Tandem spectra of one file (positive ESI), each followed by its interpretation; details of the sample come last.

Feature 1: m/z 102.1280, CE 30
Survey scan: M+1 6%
> moz 102.1286 | rel_int 100.00 | label precursor
> moz 87.0690 | rel_int 0.62
> moz 74.0971 | rel_int 14.05 | label C4H12N+
> moz 72.0819 | rel_int 2.30 | label C4H10N+
> moz 58.0660 | rel_int 6.05 | label C3H8N+
> moz 57.0709 | rel_int 0.71 | label C4H9+
-> [M+H]+ of C6H15N, probably Triethylamine, CCN(CC)CC. Class: Organonitrogen compounds. Confidence 0.78. Retention 15.9 min.
Ranked candidates for C6H15N [M+H]+: Triethylamine, CCN(CC)CC: 0.78; other: 0.22

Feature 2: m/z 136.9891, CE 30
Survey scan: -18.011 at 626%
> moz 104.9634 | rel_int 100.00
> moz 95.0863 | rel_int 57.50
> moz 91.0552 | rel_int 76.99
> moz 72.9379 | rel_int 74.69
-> Likely inorganic or metal-containing ion. Confidence 0.80. Retention 15.8 min.

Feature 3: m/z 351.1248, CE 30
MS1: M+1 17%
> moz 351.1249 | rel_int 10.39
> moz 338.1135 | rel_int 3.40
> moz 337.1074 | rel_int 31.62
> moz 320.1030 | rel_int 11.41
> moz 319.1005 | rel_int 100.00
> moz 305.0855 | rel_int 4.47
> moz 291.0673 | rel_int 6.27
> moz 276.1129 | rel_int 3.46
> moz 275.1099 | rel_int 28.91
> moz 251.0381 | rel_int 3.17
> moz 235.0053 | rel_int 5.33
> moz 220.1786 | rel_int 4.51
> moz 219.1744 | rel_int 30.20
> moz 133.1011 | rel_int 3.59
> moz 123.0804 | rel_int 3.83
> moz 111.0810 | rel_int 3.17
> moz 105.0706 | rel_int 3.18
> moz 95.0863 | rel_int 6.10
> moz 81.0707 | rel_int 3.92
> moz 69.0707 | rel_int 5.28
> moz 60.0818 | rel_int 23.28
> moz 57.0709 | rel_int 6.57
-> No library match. Formula: undetermined. Losses from the precursor: CH4O to 319.1005. By mass alone: 95.0863 C7H11+, 69.0707 C5H9+. Retention 15.8 min.

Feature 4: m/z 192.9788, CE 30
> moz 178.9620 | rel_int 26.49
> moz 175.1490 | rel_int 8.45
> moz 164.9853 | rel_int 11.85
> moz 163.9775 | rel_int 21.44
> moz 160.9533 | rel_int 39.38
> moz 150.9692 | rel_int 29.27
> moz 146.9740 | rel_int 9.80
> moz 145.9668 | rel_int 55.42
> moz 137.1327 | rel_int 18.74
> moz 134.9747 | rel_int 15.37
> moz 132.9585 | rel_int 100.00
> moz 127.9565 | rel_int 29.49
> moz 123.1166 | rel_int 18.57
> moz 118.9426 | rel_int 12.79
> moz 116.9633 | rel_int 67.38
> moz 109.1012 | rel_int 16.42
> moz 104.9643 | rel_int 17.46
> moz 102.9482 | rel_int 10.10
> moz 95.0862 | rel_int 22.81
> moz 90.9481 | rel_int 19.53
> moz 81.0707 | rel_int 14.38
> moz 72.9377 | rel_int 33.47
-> Likely inorganic or metal-containing ion. Confidence 0.80. Retention 15.9 min.

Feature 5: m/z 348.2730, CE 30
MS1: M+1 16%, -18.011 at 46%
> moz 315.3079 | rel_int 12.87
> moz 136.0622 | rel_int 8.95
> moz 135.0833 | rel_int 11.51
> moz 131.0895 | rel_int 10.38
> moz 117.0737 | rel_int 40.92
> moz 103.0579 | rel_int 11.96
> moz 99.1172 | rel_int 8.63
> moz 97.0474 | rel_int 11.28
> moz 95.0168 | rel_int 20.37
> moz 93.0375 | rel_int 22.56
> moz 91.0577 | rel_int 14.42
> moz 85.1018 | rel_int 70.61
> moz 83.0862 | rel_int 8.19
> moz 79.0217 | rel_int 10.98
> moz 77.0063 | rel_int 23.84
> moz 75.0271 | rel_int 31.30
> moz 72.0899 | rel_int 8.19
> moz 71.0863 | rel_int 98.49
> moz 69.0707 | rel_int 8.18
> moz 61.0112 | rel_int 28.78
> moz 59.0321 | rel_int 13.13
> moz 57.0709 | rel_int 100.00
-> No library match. Formula: undetermined. By mass alone: 136.0622 C5H6N5+, 99.1172 C7H15+, 85.1018 C6H13+, 83.0862 C6H11+, 71.0863 C5H11+, 69.0707 C5H9+. Retention 15.9 min.

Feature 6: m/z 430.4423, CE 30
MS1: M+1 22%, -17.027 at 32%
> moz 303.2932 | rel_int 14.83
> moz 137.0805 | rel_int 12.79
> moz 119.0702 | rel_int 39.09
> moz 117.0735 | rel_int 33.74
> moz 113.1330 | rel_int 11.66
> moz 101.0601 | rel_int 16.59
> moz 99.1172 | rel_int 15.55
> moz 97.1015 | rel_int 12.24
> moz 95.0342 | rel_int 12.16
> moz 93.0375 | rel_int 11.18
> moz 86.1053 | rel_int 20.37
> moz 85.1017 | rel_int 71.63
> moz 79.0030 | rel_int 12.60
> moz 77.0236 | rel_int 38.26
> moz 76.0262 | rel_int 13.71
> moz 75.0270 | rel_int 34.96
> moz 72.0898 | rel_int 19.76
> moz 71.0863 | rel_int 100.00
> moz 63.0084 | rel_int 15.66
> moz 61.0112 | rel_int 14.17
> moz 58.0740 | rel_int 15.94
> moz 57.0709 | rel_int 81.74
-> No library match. Formula: undetermined. By mass alone: 119.0702 C5H11O3+, 113.1330 C8H17+, 101.0601 C5H9O2+, 99.1172 C7H15+, 97.1015 C7H13+, 85.1017 C6H13+, 77.0236 C2H5O3+, 71.0863 C5H11+. Retention 15.9 min.

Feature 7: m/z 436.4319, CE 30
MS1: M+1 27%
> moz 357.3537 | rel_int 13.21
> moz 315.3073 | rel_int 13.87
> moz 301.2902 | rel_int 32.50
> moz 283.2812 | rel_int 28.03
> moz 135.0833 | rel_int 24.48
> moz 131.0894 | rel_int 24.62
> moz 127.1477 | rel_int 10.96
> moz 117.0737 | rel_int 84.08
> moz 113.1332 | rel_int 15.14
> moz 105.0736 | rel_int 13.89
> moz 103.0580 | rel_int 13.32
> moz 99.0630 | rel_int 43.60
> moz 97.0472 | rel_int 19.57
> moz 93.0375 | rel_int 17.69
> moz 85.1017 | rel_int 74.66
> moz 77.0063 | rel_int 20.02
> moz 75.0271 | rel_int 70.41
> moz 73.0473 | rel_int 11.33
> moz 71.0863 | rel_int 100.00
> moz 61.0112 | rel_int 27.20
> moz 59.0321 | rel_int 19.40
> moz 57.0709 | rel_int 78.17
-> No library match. Formula: undetermined. By mass alone: 113.1332 C8H17+, 85.1017 C6H13+, 71.0863 C5H11+. Retention 15.9 min.

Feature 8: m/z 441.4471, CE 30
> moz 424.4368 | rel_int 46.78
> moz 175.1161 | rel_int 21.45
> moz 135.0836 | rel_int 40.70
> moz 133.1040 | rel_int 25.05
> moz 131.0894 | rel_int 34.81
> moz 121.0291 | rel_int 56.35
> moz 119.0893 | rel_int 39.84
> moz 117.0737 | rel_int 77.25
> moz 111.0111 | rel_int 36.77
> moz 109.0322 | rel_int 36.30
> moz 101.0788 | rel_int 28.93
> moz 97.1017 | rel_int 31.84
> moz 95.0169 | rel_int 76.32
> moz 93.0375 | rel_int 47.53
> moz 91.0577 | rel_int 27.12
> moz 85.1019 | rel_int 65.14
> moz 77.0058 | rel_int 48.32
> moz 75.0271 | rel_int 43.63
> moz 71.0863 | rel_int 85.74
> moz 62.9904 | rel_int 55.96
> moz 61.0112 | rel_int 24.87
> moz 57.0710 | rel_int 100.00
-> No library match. Formula: undetermined. By mass alone: 97.1017 C7H13+, 85.1019 C6H13+, 71.0863 C5H11+. Retention 15.9 min.

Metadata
Sample origin: Homo sapiens
Instrument: Agilent 6545 QTOF
Run details: genotype: KDM2B knockdown (shKDM2B); material: breast cancer cells; strain: MDA-MB-231; extract: 80% methanol; chromatography: Reversed phase; Agilent InfityLab Poroshell 120 SB-C18 (100 x 2.1mm, 2.7um)
Data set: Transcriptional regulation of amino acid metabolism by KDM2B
